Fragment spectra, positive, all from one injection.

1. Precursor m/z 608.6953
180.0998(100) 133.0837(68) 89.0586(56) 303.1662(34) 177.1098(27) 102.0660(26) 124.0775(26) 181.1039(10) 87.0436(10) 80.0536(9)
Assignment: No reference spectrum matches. No confident formula. Small ions: 89.0586 C4H9O2+, 87.0436 C4H7O2+. Commonly read as 89.0586 (polyethylene glycol unit), though other structures fit. tR 4.6 min.

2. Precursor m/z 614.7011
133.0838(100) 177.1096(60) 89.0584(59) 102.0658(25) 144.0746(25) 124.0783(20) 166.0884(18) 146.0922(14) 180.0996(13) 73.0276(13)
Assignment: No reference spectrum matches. No confident formula. Small ions: 89.0584 C4H9O2+, 73.0276 C3H5O2+. Commonly read as 89.0584 (polyethylene glycol unit), though other structures fit. tR 4.6 min.

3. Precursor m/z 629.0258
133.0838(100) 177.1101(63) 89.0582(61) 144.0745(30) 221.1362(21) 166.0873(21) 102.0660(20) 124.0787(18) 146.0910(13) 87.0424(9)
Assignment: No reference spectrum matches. No confident formula. Small ions: 146.0910 C5H12N3O2+. tR 4.6 min.

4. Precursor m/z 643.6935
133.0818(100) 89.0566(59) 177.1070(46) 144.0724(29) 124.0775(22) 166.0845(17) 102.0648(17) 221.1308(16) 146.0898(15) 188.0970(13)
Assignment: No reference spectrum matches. No confident formula. Small ions: 102.0648 C3H8N3O+. tR 4.6 min.

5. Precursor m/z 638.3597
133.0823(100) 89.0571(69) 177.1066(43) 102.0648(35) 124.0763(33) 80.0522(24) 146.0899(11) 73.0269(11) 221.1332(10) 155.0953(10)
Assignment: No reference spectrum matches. No confident formula. Small ions: 124.0763 C7H10NO+, 102.0648 C3H8N3O+. tR 4.6 min.

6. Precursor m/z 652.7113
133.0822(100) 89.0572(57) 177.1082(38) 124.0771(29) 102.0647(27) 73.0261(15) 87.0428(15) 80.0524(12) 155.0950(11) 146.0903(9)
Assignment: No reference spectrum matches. No confident formula. Small ions: 102.0647 C3H8N3O+, 87.0428 C4H7O2+. tR 4.6 min.

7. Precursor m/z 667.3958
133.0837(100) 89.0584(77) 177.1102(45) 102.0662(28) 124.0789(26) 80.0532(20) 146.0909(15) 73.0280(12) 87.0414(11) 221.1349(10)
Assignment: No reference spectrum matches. No confident formula. Small ions: 146.0909 C5H12N3O2+, 89.0584 C4H9O2+, 73.0280 C3H5O2+. Commonly read as 89.0584 (polyethylene glycol unit), though other structures fit. tR 4.7 min.

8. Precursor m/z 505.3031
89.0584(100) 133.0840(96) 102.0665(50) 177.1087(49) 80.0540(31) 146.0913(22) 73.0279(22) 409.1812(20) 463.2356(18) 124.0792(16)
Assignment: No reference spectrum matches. No confident formula. Small ions: 146.0913 C5H12N3O2+, 89.0584 C4H9O2+, 73.0279 C3H5O2+. Commonly read as 89.0584 (polyethylene glycol unit), though other structures fit. tR 4.7 min.

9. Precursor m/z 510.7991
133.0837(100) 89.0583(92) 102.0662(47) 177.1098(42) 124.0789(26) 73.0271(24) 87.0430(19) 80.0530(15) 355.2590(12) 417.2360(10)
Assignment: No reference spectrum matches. No confident formula. Small ions: 89.0583 C4H9O2+, 87.0430 C4H7O2+, 73.0271 C3H5O2+. Commonly read as 89.0583 (polyethylene glycol unit), though other structures fit. tR 4.7 min.

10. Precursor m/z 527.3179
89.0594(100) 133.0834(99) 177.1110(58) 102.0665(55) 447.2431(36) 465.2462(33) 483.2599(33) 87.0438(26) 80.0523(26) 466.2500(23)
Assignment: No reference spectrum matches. No confident formula. Small ions: 89.0594 C4H9O2+, 87.0438 C4H7O2+. Commonly read as 89.0594 (polyethylene glycol unit), though other structures fit. tR 4.7 min.

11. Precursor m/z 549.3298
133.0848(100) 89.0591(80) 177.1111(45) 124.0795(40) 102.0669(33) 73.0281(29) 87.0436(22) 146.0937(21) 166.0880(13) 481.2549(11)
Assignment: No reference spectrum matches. No confident formula. Small ions: 89.0591 C4H9O2+, 87.0436 C4H7O2+, 73.0281 C3H5O2+. Commonly read as 89.0591 (polyethylene glycol unit), though other structures fit. tR 4.7 min.

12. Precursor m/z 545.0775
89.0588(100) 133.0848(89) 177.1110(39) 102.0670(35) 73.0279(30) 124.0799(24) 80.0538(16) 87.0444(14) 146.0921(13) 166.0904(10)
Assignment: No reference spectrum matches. No confident formula. Small ions: 89.0588 C4H9O2+, 87.0444 C4H7O2+, 73.0279 C3H5O2+. Commonly read as 89.0588 (polyethylene glycol unit), though other structures fit. tR 4.7 min.

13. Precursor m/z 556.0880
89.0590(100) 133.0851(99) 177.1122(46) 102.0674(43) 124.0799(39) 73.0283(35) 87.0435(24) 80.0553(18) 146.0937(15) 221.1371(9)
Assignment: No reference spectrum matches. No confident formula. Small ions: 89.0590 C4H9O2+, 87.0435 C4H7O2+, 73.0283 C3H5O2+. Commonly read as 89.0590 (polyethylene glycol unit), though other structures fit. tR 4.7 min.

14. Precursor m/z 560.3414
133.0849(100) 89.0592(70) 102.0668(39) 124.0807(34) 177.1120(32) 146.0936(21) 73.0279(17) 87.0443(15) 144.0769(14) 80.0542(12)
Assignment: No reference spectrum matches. No confident formula. Small ions: 89.0592 C4H9O2+, 87.0443 C4H7O2+, 73.0279 C3H5O2+. Commonly read as 89.0592 (polyethylene glycol unit), though other structures fit. tR 4.8 min.

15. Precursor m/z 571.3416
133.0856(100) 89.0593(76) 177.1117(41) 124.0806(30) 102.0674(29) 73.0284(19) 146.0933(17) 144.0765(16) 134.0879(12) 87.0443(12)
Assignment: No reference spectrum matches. No confident formula. Small ions: 89.0593 C4H9O2+, 87.0443 C4H7O2+, 73.0284 C3H5O2+. Commonly read as 89.0593 (polyethylene glycol unit), though other structures fit. tR 4.8 min.

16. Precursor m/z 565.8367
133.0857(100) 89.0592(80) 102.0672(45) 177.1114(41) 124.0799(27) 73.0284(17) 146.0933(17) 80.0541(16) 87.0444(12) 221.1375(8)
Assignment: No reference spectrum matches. No confident formula. Small ions: 89.0592 C4H9O2+, 87.0444 C4H7O2+, 73.0284 C3H5O2+. Commonly read as 89.0592 (polyethylene glycol unit), though other structures fit. tR 4.8 min.

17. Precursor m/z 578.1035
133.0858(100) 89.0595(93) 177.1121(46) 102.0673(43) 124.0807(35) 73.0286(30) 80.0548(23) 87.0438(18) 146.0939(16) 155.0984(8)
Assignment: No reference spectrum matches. No confident formula. Small ions: 133.0858 C6H13O3+, 89.0595 C4H9O2+, 73.0286 C3H5O2+. Commonly read as 133.0858 (polyethylene glycol unit), 89.0595 (polyethylene glycol unit), though other structures fit. tR 4.8 min.

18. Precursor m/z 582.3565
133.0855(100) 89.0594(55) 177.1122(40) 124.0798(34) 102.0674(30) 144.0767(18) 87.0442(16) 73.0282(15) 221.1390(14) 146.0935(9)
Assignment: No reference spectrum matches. No confident formula. Small ions: 89.0594 C4H9O2+, 87.0442 C4H7O2+, 73.0282 C3H5O2+. Commonly read as 89.0594 (polyethylene glycol unit), though other structures fit. tR 4.8 min.

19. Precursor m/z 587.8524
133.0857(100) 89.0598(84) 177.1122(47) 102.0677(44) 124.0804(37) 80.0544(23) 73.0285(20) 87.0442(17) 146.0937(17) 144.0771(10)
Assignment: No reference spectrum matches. No confident formula. Small ions: 89.0598 C4H9O2+, 87.0442 C4H7O2+, 73.0285 C3H5O2+. Commonly read as 89.0598 (polyethylene glycol unit), though other structures fit. tR 4.8 min.

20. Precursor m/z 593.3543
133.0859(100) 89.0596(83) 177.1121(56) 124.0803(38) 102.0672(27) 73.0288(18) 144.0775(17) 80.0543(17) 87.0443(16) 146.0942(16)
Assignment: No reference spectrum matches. No confident formula. Small ions: 133.0859 C6H13O3+, 89.0596 C4H9O2+, 73.0288 C3H5O2+. Commonly read as 133.0859 (polyethylene glycol unit), 89.0596 (polyethylene glycol unit), though other structures fit. tR 4.8 min.

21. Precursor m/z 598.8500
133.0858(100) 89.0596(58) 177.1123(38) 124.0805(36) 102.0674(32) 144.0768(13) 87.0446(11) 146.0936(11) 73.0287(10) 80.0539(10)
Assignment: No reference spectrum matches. No confident formula. Small ions: 133.0858 C6H13O3+, 89.0596 C4H9O2+, 87.0446 C4H7O2+. Commonly read as 133.0858 (polyethylene glycol unit), 89.0596 (polyethylene glycol unit), though other structures fit. tR 4.8 min.

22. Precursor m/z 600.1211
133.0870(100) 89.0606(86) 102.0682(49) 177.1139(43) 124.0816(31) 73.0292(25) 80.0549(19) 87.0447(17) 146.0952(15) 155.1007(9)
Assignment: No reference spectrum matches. No confident formula. Small ions: 87.0447 C4H7O2+, 73.0292 C3H5O2+. tR 4.8 min.

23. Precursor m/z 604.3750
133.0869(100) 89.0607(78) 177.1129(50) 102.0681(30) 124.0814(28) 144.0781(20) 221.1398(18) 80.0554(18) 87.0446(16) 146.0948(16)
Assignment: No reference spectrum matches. No confident formula. Small ions: 87.0446 C4H7O2+. tR 4.8 min.

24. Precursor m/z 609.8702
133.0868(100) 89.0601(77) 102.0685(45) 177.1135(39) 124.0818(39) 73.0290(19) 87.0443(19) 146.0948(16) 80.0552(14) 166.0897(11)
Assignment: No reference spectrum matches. No confident formula. Small ions: 89.0601 C4H9O2+, 87.0443 C4H7O2+, 73.0290 C3H5O2+. Commonly read as 89.0601 (polyethylene glycol unit), though other structures fit. tR 4.8 min.

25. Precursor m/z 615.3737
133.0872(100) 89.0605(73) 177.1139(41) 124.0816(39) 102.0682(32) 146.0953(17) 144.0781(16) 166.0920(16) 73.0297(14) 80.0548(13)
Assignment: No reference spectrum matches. No confident formula. Small ions: 146.0953 C10H12N+. tR 4.8 min.

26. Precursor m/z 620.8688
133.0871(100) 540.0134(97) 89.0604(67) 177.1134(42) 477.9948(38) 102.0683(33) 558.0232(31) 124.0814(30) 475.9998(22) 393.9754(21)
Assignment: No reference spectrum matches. No confident formula. Small ions: 89.0604 C4H9O2+. Commonly read as 89.0604 (polyethylene glycol unit), though other structures fit. tR 4.8 min.

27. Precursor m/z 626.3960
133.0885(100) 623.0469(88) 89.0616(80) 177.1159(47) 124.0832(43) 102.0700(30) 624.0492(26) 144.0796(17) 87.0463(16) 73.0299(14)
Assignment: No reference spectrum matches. No confident formula. Small ions: 144.0796 C10H10N+. tR 4.8 min.

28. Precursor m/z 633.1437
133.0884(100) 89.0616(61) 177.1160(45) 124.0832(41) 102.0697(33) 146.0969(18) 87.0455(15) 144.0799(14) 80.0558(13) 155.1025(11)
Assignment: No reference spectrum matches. No confident formula. Small ions: 146.0969 C10H12N+, 144.0799 C10H10N+. tR 4.8 min.

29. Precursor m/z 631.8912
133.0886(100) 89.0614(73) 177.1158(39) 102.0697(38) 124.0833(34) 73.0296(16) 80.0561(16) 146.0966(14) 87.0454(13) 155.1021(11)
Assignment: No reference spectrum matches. No confident formula. Small ions: 146.0966 C10H12N+. tR 4.8 min.

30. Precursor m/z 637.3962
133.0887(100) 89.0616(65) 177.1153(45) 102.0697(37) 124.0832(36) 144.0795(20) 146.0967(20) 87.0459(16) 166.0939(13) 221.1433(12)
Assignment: Ion formula probably C33H58NaO10+. The call may need more than this one scan. Some main peaks are unassigned, so the spectrum may be mixed. tR 4.8 min.

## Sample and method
Organism: Acinonyx jubatus
Instrument: maXis
Preparation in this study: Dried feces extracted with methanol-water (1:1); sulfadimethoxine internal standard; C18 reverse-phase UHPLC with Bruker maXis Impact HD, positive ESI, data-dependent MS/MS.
Sample metadata: treatment: original diet (Special Beef); material: feces; health: unhealthy; method: C18 positive ESI maXis
Data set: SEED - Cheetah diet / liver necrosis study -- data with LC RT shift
